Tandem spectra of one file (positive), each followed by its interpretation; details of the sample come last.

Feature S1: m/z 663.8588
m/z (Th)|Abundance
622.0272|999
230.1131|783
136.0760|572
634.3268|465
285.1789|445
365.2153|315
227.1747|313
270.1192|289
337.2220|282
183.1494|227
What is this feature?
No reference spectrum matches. No confident formula. By mass alone: 136.0760 C8H10NO+. RT = 4.7 min

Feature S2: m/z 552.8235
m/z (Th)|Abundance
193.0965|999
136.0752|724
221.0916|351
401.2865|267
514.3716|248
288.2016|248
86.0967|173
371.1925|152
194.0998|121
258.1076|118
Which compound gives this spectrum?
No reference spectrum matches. No confident formula. By mass alone: 86.0967 C5H12N+. RT = 4.7 min

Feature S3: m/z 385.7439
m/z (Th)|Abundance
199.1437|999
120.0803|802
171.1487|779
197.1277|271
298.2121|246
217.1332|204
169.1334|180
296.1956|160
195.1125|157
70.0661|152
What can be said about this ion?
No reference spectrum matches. No confident formula. By mass alone: 120.0803 C8H10N+. RT = 4.8 min

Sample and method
Source given for the study: food fermentation metagenome
MS platform: maXis
Preparation in this study: Standard ethanol extraction; C18 reversed-phase UHPLC on a Bruker maXis Impact, positive polarity LC-MS/MS.
Study design: Untargeted metabolomics of a wide range of commercial cheeses from the Global FoodOmics project, extracted with ethanol. The design compares cheese types and styles, with blanks and standards as controls.
This injection: method: C18 RP-UHPLC, positive, maXis Impact; extract: ethanol; food category: Cheese_cow_hard; material: cheddar cheese
Project: GFOP - Food - Plate7 cheese
Repository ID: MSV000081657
